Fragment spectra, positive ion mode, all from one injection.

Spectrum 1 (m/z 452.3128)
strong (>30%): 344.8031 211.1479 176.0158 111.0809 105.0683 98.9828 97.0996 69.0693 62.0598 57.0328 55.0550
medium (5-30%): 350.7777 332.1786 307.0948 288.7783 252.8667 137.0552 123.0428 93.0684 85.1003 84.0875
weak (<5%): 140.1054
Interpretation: Best ion formula, uncertain: C22H47NO6P+. A better scan would help confirm this. RT 143 s.

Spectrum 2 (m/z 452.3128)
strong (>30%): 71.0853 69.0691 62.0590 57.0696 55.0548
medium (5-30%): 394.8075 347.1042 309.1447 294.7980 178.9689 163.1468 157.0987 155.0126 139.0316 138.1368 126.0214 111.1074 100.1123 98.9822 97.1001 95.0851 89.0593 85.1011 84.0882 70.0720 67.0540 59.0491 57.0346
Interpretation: Best ion formula, uncertain: C22H47NO6P+. Confidence 0.58. RT 142 s.
Peak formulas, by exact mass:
  55.0548 C4H7+
  57.0696 C4H9+
  59.0491 C3H7O+
  62.0590 C2H8NO+
  67.0540 C5H7+
  69.0691 C5H9+
  71.0853 C5H11+
  85.1011 C6H13+
  95.0851 C7H11+
  100.1123 C6H14N+
  309.1447 C13H26O6P+ loss of C9H21N

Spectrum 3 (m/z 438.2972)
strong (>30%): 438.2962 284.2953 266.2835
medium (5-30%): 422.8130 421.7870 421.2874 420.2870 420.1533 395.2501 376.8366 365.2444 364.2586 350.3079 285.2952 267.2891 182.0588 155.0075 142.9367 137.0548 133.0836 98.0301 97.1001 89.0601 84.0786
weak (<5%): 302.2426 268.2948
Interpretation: Probably LPE O-16:1, C21H44NO6P, as [M+H]+. A better scan would help confirm this. Confidence 0.70. RT 140 s.
Peak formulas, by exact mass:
  266.2835 C18H36N+ loss of C3H9O6P
  284.2953 C18H38NO+ loss of C3H7O5P
  365.2444 C18H38O5P+ loss of C3H7NO
  420.2870 C21H43NO5P+ loss of H2O
  438.2962 C21H45NO6P+ precursor

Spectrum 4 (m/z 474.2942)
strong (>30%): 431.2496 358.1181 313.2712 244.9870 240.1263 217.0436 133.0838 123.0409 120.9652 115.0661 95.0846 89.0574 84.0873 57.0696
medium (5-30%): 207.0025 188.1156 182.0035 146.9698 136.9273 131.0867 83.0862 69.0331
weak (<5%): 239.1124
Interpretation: Best ion formula, uncertain: C22H46NNaO6P+. A better scan would help confirm this. RT 139 s.

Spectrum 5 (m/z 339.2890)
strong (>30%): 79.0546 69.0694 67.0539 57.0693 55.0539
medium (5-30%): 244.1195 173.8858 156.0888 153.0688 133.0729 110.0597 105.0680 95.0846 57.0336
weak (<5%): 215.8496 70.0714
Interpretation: C21H39O3+; most likely C21H38O3 as [M+H]+. No structure assigned. Confidence 0.76. RT 147 s.
Peak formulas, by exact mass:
  55.0539 C4H7+
  57.0336 C3H5O+
  57.0693 C4H9+
  67.0539 C5H7+
  69.0694 C5H9+
  79.0546 C6H7+
  95.0846 C7H11+
Chance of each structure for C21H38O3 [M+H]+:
  Glycidyl oleate, CCCCCCCCC=CCCCCCCCC(=O)OCC1CO1, p=0.29
  not listed, p=0.71

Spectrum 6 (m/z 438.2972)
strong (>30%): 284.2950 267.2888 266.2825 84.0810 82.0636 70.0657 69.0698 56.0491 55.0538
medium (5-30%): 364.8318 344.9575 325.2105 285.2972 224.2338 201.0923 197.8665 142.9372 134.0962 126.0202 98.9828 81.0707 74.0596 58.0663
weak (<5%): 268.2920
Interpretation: Best ion formula, uncertain: C21H45NO6P+. Confidence 0.84. RT 143 s.
Peak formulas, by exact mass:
  55.0538 C4H7+
  56.0491 C3H6N+
  69.0698 C5H9+
  70.0657 C4H8N+
  74.0596 C3H8NO+
  81.0707 C6H9+
  84.0810 C5H10N+
  134.0962 C9H12N+
  284.2950 C18H38NO+ loss of C3H7O5P

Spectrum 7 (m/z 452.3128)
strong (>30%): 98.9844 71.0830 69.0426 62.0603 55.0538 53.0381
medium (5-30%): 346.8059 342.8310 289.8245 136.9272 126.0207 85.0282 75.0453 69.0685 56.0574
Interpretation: Best ion formula, uncertain: C22H47NO6P+. Confidence 0.74. RT 144 s.
Peak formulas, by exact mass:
  53.0381 C4H5+
  55.0538 C4H7+
  62.0603 C2H8NO+
  85.0282 C4H5O2+
  98.9844 H4O4P+
Chance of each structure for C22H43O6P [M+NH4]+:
  CCCCCCCCC=CCCCCCCCC1COC(COP(=O)(O)O)CO1, p=0.08
  not listed, p=0.92

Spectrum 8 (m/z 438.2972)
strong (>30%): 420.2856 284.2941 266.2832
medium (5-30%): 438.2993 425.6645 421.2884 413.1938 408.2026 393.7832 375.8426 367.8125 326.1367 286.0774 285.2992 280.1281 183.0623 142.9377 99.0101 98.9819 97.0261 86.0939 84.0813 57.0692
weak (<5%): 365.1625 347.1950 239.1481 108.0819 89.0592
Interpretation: Probably LPE O-16:1, C21H44NO6P, as [M+H]+. Confidence 0.75. RT 144 s.
Peak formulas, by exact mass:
  57.0692 C4H9+
  84.0813 C5H10N+
  266.2832 C18H36N+ loss of C3H9O6P
  284.2941 C18H38NO+ loss of C3H7O5P
  420.2856 C21H43NO5P+ loss of H2O
  438.2993 C21H45NO6P+ precursor

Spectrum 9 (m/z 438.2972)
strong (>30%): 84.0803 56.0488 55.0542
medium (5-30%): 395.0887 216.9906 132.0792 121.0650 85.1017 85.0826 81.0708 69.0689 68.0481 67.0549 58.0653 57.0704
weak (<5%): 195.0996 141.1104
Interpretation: A weak lead: LPE O-16:1, C21H44NO6P, [M+H]+. A better scan would help confirm this. Confidence 0.70. RT 140 s.
Peak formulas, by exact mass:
  55.0542 C4H7+
  56.0488 C3H6N+
  57.0704 C4H9+
  58.0653 C3H8N+
  67.0549 C5H7+
  69.0689 C5H9+
  84.0803 C5H10N+
  85.1017 C6H13+
  121.0650 C8H9O+

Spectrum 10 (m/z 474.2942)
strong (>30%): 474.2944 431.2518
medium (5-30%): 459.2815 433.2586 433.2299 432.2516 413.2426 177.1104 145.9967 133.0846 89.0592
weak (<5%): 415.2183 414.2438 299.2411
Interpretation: Probably LPE O-17:1, C22H46NO6P, as [M+Na]+. Confidence 0.74. RT 139 s.
Peak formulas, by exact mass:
  145.9967 C2H6NNaO3P+
  413.2426 C20H39NaO5P+ loss of C2H7NO
  431.2518 C20H41NaO6P+ loss of C2H5N
  474.2944 C22H46NNaO6P+ precursor

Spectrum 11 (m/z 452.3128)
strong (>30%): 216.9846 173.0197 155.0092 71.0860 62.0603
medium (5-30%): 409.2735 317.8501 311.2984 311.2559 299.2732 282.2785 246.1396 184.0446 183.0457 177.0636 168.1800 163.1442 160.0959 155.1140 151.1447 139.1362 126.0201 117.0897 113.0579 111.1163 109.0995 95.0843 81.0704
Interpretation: Best ion formula, uncertain: C22H47NO6P+. RT 143 s.

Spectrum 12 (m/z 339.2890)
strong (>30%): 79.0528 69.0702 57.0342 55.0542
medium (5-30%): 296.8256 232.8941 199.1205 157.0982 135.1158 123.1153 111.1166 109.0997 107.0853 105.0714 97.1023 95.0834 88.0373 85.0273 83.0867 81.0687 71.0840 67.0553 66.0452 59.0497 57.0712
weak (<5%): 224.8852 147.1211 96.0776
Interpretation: C21H39O3+; most likely C21H38O3 as [M+H]+. No structure assigned. A better scan would help confirm this. Confidence 0.77. RT 145 s.
Peak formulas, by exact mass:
  55.0542 C4H7+
  57.0342 C3H5O+
  59.0497 C3H7O+
  69.0702 C5H9+
  107.0853 C8H11+
  111.1166 C8H15+
  135.1158 C10H15+

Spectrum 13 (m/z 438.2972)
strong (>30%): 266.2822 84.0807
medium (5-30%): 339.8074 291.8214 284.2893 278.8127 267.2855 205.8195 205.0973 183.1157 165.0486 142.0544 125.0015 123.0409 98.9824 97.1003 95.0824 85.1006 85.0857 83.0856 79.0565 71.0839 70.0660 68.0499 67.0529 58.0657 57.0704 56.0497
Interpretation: A weak lead: LPE O-16:1, C21H44NO6P, [M+H]+. A better scan would help confirm this. Confidence 0.54. RT 144 s.
Peak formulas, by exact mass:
  56.0497 C3H6N+
  57.0704 C4H9+
  58.0657 C3H8N+
  68.0499 C4H6N+
  70.0660 C4H8N+
  83.0856 C6H11+
  84.0807 C5H10N+
  85.1006 C6H13+
  97.1003 C7H13+
  183.1157 C14H15+

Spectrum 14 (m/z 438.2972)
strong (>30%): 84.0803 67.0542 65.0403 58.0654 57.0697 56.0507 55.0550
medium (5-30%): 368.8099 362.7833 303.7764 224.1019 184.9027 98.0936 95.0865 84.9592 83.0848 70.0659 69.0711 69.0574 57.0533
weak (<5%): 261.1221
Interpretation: Best ion formula, uncertain: C21H45NO6P+. A better scan would help confirm this. Confidence 0.82. RT 141 s.
Peak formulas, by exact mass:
  55.0550 C4H7+
  57.0697 C4H9+
  58.0654 C3H8N+
  67.0542 C5H7+
  70.0659 C4H8N+
  83.0848 C6H11+
  84.0803 C5H10N+

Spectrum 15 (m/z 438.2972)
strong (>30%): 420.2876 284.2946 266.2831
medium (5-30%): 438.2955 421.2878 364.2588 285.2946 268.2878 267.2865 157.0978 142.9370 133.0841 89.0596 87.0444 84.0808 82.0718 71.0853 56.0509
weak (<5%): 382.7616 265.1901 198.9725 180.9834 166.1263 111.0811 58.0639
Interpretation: Probably LPE O-16:1, C21H44NO6P, as [M+H]+. A better scan would help confirm this. Confidence 0.70. RT 142 s.
Peak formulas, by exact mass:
  71.0853 C5H11+
  84.0808 C5H10N+
  87.0444 C4H7O2+
  266.2831 C18H36N+ loss of C3H9O6P
  284.2946 C18H38NO+ loss of C3H7O5P
  420.2876 C21H43NO5P+ loss of H2O
  438.2955 C21H45NO6P+ precursor

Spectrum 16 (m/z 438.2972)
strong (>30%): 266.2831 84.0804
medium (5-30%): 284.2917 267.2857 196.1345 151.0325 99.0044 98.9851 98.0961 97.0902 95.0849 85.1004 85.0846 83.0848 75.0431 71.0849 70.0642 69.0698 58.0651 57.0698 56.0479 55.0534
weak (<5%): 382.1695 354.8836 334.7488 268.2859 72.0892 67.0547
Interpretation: Probably LPE O-16:1, C21H44NO6P, as [M+H]+. Confidence 0.75. RT 141 s.
Peak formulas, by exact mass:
  55.0534 C4H7+
  57.0698 C4H9+
  58.0651 C3H8N+
  69.0698 C5H9+
  70.0642 C4H8N+
  71.0849 C5H11+
  75.0431 C3H7O2+
  83.0848 C6H11+
  84.0804 C5H10N+
  85.1004 C6H13+
  95.0849 C7H11+
  98.0961 C6H12N+
  98.9851 H4O4P+
  266.2831 C18H36N+ loss of C3H9O6P

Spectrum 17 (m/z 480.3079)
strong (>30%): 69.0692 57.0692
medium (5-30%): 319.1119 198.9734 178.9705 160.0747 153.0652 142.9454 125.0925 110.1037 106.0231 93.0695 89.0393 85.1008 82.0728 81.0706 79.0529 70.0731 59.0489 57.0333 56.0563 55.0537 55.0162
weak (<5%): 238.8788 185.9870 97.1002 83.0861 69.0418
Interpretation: Ion formula C23H47NO7P+; adduct and structure open. A better scan would help confirm this. Confidence 0.90. RT 141 s.
Peak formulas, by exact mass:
  55.0537 C4H7+
  57.0333 C3H5O+
  57.0692 C4H9+
  59.0489 C3H7O+
  69.0692 C5H9+
  81.0706 C6H9+
  85.1008 C6H13+
  89.0393 C7H5+
  93.0695 C7H9+
  160.0747 C10H10NO+

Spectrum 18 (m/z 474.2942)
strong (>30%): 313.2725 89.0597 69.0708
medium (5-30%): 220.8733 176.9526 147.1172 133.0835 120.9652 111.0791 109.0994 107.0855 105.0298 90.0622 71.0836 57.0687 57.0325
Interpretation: Best ion formula, uncertain: C22H46NNaO6P+. A better scan would help confirm this. Confidence 0.85. RT 140 s.
Peak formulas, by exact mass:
  57.0325 C3H5O+
  69.0708 C5H9+
  107.0855 C8H11+
  147.1172 C11H15+
  313.2725 C19H37O3+ loss of C3H9NNaO3P

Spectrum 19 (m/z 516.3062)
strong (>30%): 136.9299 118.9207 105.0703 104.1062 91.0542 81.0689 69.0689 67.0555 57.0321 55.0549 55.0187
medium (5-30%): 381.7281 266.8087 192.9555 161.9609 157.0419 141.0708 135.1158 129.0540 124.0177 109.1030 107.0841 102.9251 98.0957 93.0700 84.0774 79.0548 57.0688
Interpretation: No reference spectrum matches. No confident formula. Small ions: 105.0703 C8H9+, 104.1062 C5H14NO+, 98.0957 C6H12N+, 93.0700 C7H9+, 91.0542 C7H7+, 81.0689 C6H9+, 79.0548 C6H7+, 55.0549 C4H7+, 55.0187 C3H3O+. RT 144 s.

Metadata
Sample origin: Tunicata
MS platform: 6545 Q-TOF LC/MS
Preparation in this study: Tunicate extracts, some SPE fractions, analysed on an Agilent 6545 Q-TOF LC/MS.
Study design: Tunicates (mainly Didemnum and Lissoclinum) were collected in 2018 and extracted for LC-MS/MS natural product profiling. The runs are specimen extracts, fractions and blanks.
Material: tunicate
Method: Agilent 6545 Q-TOF LC/MS
Study: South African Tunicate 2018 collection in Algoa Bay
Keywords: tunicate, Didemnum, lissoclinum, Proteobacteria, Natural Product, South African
